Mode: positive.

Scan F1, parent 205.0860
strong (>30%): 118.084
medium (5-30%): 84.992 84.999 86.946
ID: Best ion formula, uncertain: C12H13O3+. RT = 5.3 min

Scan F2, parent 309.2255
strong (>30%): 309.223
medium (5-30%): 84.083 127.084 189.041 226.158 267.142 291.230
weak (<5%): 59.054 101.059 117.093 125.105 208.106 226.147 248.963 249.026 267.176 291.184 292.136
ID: Unassigned. RT = 16.6 min

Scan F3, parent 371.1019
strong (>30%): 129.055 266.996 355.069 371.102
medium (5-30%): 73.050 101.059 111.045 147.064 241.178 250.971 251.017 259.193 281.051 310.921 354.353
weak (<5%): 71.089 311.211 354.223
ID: Reads as siloxane background ion. (p = 0.95). RT = 9.8 min

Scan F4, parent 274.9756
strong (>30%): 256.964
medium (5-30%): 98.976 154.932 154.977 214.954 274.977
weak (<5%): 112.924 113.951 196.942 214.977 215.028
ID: Reads as inorganic or metal-containing ion. (p = 0.80). RT = 18.8 min

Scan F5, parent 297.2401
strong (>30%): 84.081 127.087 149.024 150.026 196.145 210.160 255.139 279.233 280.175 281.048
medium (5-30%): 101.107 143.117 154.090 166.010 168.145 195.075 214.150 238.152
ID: Low-mass fragments fit 84.081 C5H10N+. RT = 13.4 min

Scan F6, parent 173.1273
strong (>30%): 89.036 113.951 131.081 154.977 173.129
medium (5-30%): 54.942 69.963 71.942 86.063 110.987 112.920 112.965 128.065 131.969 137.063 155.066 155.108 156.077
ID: Mass differences fit C3H6 to 131.081. Low-mass fragments fit 131.081 C5H11N2O2+. RT = 5.4 min

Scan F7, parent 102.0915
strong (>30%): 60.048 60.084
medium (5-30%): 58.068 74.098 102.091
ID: Best ion formula, uncertain: C5H12NO+. Much of the strong signal is not assigned to this ion. RT = 12.0 min

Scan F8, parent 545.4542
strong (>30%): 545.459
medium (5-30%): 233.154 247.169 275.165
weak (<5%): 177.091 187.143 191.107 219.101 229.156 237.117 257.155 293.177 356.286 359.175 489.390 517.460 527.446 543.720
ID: Best ion formula, uncertain: C35H61O4+. (p = 0.86). RT = 7.9 min.
Peak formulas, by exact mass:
- 177.091 = C11H13O2+
- 191.107 = C12H15O2+
- 219.101 = C13H15O3+
- 233.154 = C15H21O2+
- 247.169 = C16H23O2+
- 257.155 = C17H21O2+
- 275.165 = C17H23O3+
- 293.177 = C17H25O4+
- 489.390 = C31H53O4+ (C4H8 lost)
- 517.460 = C34H61O3+ (CO lost)
- 527.446 = C35H59O3+ (H2O lost)
- 545.459 = precursor

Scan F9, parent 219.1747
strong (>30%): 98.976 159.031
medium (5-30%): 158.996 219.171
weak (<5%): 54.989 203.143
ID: Best ion formula, uncertain: C15H23O+. The call may need more than this one scan. Much of the strong signal is not assigned to this ion. RT = 18.4 min

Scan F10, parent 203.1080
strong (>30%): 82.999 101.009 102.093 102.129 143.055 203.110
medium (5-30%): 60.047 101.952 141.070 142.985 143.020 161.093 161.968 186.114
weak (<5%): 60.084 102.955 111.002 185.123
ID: Low-mass fragments fit 141.070 C11H9+. RT = 13.1 min

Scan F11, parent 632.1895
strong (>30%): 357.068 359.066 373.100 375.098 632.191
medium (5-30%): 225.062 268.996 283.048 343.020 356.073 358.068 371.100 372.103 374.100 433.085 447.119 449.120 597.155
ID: Mass differences fit H2O + NH3 to 597.155. RT = 3.9 min

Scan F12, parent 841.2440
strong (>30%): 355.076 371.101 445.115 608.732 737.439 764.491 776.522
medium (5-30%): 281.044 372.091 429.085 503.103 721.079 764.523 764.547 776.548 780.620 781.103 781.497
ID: Reads as siloxane background ion. A better scan would help confirm this. (p = 0.93). RT = 9.8 min

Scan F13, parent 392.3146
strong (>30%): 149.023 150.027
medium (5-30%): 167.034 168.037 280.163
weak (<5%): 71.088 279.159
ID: Best ion formula, uncertain: C24H42NO3+. The call may need more than this one scan. (p = 0.72). RT = 12.7 min.
Peak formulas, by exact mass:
- 149.023 = C8H5O3+

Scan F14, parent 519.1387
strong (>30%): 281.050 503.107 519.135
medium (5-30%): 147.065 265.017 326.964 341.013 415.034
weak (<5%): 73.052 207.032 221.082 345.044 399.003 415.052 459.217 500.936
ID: Reads as siloxane background ion. (p = 0.95). RT = 10.1 min

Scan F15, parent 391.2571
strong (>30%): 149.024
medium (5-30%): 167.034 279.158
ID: Ranked ion formulas (unconfirmed): C22H35N2O4+ (87% of fragment height). RT = 8.8 min

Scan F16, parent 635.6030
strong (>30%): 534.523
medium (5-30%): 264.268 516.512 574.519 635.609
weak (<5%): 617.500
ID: Reads as inorganic or metal-containing ion. (p = 0.80). RT = 7.2 min

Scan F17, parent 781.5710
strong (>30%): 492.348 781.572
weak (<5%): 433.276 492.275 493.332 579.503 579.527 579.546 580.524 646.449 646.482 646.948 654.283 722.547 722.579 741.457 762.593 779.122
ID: Best ion formula, uncertain: C43H83NaO8P+. This ion alone may not settle the call. RT = 7.3 min

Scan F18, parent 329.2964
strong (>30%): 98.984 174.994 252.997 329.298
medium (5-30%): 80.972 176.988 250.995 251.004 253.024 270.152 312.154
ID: Best ion formula, uncertain: C20H42OP+. This ion alone may not settle the call. Much of the strong signal is not assigned to this ion. RT = 3.2 min

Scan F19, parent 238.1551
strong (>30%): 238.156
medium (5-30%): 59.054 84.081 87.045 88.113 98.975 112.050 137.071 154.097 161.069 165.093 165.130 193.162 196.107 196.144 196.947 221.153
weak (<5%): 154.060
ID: Mass differences fit C2H2O to 196.144, C3H6 to 196.107. Low-mass fragments fit 84.081 C5H10N+. RT = 9.7 min

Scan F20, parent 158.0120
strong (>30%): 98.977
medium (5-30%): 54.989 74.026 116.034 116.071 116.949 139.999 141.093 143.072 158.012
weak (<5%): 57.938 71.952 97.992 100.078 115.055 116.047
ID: Reads as inorganic or metal-containing ion. (p = 0.80). RT = 11.1 min

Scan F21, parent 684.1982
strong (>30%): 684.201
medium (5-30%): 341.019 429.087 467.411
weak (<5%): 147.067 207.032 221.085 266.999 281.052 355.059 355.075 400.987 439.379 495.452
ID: Reads as siloxane background ion. (p = 0.95). RT = 13.9 min

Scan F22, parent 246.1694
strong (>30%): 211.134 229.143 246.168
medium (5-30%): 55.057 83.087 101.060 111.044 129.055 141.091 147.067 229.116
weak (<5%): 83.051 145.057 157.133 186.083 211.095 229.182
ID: Best ion formula, uncertain: C12H24NO4+. (p = 0.67). RT = 14.5 min.
Peak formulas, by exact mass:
- 83.087 = C6H11+
- 101.060 = C5H9O2+
- 111.044 = C6H7O2+
- 129.055 = C6H9O3+
- 141.091 = C8H13O2+
- 211.134 = C12H19O3+ (H2O + NH3 lost)
- 229.143 = C12H21O4+ (NH3 lost)
- 246.168 = precursor

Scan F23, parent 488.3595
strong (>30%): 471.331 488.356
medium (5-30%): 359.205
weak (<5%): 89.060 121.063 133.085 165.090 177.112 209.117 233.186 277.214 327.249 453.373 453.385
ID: [M+NH4]+ of C26H46O7; a weak lead is CC(C)(C)CC(C)(C)c1ccc(OCCOCCOCCOCCOCCOCCO)cc1 or something close to it. (p = 0.53). RT = 13.1 min.
Ranked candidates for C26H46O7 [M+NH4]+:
- 0.46 CC(C)(C)CC(C)(C)c1ccc(OCCOCCOCCOCCOCCOCCO)cc1
- 0.54 something else
Peak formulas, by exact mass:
- 121.063 = C8H9O+
- 165.090 = C10H13O2+
- 359.205 = C18H31O7+
- 471.331 = C26H47O7+ (NH3 lost)
- 488.356 = precursor

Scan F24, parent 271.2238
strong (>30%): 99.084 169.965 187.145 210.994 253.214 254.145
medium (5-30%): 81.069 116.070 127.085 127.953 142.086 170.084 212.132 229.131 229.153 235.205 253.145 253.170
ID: Mass differences fit H2O to 253.214. RT = 6.0 min

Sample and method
Species named by the depositors: Homo sapiens
Study design: Obese subfertile women underwent a very low energy diet with liquid meal replacement or standard dietary counseling and education. Plasma was profiled before and after the intervention to assess metabolic effects of weight reduction.
Study: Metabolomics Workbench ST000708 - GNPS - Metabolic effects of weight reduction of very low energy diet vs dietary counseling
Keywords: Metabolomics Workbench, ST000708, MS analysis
